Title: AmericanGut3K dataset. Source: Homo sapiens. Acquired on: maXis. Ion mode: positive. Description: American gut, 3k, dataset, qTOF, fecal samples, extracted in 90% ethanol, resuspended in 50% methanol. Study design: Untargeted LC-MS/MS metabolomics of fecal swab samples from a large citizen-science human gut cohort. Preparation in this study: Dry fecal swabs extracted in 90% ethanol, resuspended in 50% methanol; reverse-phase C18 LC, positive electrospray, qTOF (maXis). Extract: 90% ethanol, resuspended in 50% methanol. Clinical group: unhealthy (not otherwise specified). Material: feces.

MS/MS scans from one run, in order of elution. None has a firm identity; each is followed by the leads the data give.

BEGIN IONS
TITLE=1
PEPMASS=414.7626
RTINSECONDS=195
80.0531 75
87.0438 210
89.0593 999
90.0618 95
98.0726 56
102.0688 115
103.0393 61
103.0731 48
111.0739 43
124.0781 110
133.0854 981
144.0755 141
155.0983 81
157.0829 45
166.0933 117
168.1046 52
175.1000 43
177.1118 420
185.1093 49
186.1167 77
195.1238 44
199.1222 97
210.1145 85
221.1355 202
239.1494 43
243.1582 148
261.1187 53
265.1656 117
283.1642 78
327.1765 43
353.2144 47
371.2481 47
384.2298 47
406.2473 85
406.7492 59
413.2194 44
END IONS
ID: Low-mass fragments fit 133.0854 C6H13O3+, 89.0593 C4H9O2+, 87.0438 C4H7O2+. Commonly read as 133.0854 (polyethylene glycol unit), 89.0593 (polyethylene glycol unit), though other structures fit.

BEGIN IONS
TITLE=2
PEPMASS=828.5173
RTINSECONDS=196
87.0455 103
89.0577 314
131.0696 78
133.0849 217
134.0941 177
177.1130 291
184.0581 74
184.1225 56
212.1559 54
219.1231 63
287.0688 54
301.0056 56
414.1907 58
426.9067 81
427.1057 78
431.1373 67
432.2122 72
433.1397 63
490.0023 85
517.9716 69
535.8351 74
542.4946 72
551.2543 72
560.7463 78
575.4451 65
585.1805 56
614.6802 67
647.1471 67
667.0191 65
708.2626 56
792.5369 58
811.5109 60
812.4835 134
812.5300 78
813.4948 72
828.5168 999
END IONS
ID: Ion formula probably C36H78NO19+. This scan alone may not settle the call.

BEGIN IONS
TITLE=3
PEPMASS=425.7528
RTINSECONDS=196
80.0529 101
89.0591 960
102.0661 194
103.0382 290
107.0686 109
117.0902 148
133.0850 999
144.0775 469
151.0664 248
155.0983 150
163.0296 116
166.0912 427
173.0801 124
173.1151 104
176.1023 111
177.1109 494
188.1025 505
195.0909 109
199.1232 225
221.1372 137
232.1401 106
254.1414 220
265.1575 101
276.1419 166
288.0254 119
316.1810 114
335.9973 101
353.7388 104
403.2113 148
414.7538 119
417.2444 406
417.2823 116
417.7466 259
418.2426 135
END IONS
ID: Low-mass fragments fit 173.0801 C8H13O4+, 117.0902 C6H13O2+, 103.0382 C4H7O3+, 89.0591 C4H9O2+. Commonly read as 89.0591 (polyethylene glycol unit), though other structures fit.

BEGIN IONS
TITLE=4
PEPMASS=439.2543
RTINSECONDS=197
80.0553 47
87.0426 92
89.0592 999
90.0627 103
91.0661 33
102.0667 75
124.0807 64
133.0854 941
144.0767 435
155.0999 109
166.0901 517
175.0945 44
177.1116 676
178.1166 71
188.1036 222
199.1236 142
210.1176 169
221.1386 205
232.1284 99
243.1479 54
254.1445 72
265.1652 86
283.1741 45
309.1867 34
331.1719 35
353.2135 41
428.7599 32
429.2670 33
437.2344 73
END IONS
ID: Low-mass fragments fit 133.0854 C6H13O3+, 89.0592 C4H9O2+. Commonly read as 133.0854 (polyethylene glycol unit), 89.0592 (polyethylene glycol unit), though other structures fit.

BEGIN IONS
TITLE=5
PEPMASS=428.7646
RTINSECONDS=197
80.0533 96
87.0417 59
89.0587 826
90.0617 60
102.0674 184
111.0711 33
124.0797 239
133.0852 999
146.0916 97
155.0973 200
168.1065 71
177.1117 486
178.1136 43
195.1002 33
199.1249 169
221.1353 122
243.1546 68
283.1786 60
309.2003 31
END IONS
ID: Low-mass fragments fit 146.0916 C5H12N3O2+, 133.0852 C6H13O3+, 89.0587 C4H9O2+. Commonly read as 133.0852 (polyethylene glycol unit), 89.0587 (polyethylene glycol unit), though other structures fit.

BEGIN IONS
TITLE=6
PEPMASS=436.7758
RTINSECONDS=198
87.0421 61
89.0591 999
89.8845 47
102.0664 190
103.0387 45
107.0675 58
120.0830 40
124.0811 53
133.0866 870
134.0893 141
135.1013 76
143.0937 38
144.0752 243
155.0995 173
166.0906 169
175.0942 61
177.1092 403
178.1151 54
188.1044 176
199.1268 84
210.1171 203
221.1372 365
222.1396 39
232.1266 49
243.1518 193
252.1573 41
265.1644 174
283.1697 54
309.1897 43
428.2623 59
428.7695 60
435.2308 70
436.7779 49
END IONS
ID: Low-mass fragments fit 135.1013 C6H15O3+, 89.0591 C4H9O2+. Commonly read as 89.0591 (polyethylene glycol unit), though other structures fit.

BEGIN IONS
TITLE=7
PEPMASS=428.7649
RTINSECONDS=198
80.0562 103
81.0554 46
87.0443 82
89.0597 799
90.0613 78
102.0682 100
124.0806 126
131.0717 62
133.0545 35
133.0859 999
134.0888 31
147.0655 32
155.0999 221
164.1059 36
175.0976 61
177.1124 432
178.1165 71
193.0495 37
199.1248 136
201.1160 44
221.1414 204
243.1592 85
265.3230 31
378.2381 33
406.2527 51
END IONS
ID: Low-mass fragments fit 133.0859 C6H13O3+, 89.0597 C4H9O2+, 87.0443 C4H7O2+. Commonly read as 133.0859 (polyethylene glycol unit), 89.0597 (polyethylene glycol unit), though other structures fit.

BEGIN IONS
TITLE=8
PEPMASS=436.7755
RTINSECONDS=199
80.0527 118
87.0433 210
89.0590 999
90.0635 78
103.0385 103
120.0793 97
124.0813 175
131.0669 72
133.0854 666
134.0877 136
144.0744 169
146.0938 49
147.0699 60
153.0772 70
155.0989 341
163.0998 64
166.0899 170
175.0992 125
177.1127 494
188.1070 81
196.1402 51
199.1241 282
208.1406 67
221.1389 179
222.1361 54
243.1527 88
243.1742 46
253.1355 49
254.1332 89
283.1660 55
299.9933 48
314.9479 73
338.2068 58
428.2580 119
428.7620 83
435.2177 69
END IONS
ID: Low-mass fragments fit 133.0854 C6H13O3+, 103.0385 C4H7O3+, 89.0590 C4H9O2+, 87.0433 C4H7O2+. Commonly read as 133.0854 (polyethylene glycol unit), 89.0590 (polyethylene glycol unit), though other structures fit.

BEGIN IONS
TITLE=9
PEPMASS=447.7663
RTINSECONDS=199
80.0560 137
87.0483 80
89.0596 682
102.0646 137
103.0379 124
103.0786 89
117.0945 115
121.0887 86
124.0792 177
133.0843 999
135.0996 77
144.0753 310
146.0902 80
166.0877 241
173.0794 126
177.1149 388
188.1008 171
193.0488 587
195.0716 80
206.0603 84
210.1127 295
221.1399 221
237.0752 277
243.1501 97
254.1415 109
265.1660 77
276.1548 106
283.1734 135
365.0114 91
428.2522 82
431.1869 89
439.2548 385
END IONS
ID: Low-mass fragments fit 103.0379 C4H7O3+, 89.0596 C4H9O2+. Commonly read as 89.0596 (polyethylene glycol unit), though other structures fit.

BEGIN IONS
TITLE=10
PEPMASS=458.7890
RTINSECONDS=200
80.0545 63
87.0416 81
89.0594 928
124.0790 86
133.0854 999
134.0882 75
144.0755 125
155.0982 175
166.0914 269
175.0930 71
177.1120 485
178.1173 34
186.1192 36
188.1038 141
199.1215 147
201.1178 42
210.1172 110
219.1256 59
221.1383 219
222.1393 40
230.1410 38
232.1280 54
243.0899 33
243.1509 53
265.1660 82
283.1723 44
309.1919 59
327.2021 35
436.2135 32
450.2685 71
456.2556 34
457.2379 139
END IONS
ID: Low-mass fragments fit 133.0854 C6H13O3+, 89.0594 C4H9O2+. Commonly read as 133.0854 (polyethylene glycol unit), 89.0594 (polyethylene glycol unit), though other structures fit.

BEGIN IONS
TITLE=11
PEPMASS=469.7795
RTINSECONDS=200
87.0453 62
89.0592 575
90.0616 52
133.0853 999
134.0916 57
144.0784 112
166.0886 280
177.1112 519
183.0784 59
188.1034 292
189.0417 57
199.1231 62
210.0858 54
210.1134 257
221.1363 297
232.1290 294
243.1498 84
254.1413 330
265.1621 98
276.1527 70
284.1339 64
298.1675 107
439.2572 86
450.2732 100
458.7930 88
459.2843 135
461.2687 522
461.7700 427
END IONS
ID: Low-mass fragments fit 133.0853 C6H13O3+, 89.0592 C4H9O2+. Commonly read as 133.0853 (polyethylene glycol unit), 89.0592 (polyethylene glycol unit), though other structures fit.

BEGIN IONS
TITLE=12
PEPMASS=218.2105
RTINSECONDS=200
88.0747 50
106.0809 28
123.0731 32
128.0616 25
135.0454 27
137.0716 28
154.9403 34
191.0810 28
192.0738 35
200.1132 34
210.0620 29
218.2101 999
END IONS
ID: Ion formula C12H28NO2+; adduct and structure open. This scan alone may not settle the call.

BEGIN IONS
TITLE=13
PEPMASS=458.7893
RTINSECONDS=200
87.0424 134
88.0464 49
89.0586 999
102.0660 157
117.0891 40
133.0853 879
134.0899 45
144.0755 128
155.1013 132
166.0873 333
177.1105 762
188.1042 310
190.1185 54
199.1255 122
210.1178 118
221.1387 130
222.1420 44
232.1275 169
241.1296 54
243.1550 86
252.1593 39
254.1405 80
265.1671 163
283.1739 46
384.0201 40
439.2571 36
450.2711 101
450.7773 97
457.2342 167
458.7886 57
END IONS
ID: Low-mass fragments fit 144.0755 C5H10N3O2+, 133.0853 C6H13O3+, 102.0660 C3H8N3O+. Commonly read as 133.0853 (polyethylene glycol unit), though other structures fit.

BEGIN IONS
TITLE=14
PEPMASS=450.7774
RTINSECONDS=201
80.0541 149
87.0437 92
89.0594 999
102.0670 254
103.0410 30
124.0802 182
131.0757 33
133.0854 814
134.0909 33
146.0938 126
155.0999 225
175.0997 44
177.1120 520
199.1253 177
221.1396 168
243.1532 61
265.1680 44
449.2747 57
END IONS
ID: Low-mass fragments fit 133.0854 C6H13O3+, 89.0594 C4H9O2+, 87.0437 C4H7O2+. Commonly read as 133.0854 (polyethylene glycol unit), 89.0594 (polyethylene glycol unit), though other structures fit.

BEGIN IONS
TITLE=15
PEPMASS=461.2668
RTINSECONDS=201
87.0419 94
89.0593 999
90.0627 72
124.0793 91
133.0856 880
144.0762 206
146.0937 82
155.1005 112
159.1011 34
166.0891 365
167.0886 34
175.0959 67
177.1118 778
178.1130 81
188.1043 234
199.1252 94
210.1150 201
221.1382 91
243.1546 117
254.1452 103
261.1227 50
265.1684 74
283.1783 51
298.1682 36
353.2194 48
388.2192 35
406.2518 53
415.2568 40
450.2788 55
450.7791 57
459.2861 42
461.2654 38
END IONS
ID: Low-mass fragments fit 144.0762 C5H10N3O2+, 133.0856 C6H13O3+, 89.0593 C4H9O2+. Commonly read as 133.0856 (polyethylene glycol unit), 89.0593 (polyethylene glycol unit), though other structures fit.

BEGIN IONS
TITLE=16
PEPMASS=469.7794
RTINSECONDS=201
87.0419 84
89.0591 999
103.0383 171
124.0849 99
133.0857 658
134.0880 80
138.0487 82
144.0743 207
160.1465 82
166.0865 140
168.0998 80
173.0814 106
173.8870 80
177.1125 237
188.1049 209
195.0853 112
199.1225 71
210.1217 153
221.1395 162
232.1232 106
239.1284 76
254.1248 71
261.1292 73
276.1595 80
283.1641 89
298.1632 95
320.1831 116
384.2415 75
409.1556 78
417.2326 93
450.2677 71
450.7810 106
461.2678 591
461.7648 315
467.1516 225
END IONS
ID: Low-mass fragments fit 173.0814 C9H9N4+, 133.0857 C6H13O3+, 103.0383 C4H7O3+, 89.0591 C4H9O2+. Commonly read as 133.0857 (polyethylene glycol unit), 89.0591 (polyethylene glycol unit), though other structures fit.
